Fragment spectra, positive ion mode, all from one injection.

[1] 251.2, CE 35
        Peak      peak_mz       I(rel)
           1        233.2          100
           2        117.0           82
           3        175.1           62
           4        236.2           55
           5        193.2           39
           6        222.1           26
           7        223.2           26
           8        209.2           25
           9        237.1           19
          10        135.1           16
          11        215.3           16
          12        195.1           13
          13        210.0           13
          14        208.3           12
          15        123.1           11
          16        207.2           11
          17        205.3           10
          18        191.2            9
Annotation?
Best ion formula, uncertain: C12H27O5+. The call may need more than this one scan. RT = 29.7 min

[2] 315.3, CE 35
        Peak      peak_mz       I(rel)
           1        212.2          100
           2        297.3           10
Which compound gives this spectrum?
Best ion formula, uncertain: C17H35N2O3+. The call may need more than this one scan. RT = 30.3 min

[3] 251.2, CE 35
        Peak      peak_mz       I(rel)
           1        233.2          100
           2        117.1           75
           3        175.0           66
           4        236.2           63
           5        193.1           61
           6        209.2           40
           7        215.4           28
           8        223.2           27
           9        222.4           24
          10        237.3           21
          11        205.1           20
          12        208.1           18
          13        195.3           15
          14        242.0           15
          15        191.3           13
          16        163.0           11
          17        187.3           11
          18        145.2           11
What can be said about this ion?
Best ion formula, uncertain: C12H27O5+. The call may need more than this one scan. RT = 30.3 min

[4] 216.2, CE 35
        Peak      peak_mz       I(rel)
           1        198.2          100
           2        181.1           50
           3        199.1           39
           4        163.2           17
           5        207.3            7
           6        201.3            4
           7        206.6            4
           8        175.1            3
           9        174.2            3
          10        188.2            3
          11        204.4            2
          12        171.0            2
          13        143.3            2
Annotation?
Best ion formula, uncertain: C12H26NO2+. The call may need more than this one scan. RT = 31.1 min

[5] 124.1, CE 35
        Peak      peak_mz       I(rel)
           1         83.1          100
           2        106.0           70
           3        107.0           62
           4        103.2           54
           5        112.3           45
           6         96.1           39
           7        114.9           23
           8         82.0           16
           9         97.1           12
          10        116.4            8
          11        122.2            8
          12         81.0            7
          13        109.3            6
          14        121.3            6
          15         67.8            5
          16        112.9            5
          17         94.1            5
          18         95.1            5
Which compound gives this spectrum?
Best ion formula, uncertain: C6H10N3+. The call may need more than this one scan. RT = 31.9 min

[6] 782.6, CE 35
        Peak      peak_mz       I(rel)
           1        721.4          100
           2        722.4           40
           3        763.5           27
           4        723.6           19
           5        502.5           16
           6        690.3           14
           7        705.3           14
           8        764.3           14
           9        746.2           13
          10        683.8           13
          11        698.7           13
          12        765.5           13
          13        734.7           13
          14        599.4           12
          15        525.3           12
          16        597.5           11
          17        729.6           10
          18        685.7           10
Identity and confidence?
Best ion formula, uncertain: C44H81NO8P+. The call may need more than this one scan. RT = 32.0 min

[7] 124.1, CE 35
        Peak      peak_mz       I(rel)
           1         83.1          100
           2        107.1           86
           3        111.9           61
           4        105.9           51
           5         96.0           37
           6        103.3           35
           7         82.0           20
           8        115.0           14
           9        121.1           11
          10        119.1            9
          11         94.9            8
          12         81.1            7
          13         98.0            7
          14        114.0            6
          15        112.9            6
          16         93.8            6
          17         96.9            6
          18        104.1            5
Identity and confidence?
Best ion formula, uncertain: C6H10N3+. The call may need more than this one scan. RT = 32.4 min

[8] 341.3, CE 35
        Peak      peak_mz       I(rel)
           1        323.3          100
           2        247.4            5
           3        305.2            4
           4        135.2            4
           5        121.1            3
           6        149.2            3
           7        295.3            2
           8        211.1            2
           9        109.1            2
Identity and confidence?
Best ion formula, uncertain: C23H33O2+. The call may need more than this one scan. RT = 33.3 min

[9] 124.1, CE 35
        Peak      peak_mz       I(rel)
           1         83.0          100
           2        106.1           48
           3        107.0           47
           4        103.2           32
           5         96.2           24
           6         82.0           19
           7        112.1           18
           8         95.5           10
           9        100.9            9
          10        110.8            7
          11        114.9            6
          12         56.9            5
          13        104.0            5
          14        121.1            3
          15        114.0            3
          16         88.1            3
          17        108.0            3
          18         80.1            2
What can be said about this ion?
Best ion formula, uncertain: C6H10N3+. The call may need more than this one scan. RT = 33.7 min

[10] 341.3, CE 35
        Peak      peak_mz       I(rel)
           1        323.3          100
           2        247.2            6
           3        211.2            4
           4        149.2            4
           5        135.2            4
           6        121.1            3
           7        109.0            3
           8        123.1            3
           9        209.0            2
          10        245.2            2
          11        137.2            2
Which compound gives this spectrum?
Best ion formula, uncertain: C23H33O2+. The call may need more than this one scan. RT = 34.5 min

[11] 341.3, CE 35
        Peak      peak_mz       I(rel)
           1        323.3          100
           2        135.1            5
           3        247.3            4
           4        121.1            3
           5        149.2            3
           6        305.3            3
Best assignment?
Best ion formula, uncertain: C23H33O2+. The call may need more than this one scan. RT = 35.1 min

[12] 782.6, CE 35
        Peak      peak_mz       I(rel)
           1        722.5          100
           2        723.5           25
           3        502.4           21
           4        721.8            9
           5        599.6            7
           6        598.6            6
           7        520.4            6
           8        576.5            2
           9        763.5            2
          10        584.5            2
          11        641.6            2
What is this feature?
Tentatively the lipid PC 36:4 (C44H80NO8P, [M+H]+). The call may need more than this one scan. RT = 46.4 min

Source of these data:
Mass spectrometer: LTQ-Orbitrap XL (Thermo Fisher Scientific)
This injection: a blank or control run
Title: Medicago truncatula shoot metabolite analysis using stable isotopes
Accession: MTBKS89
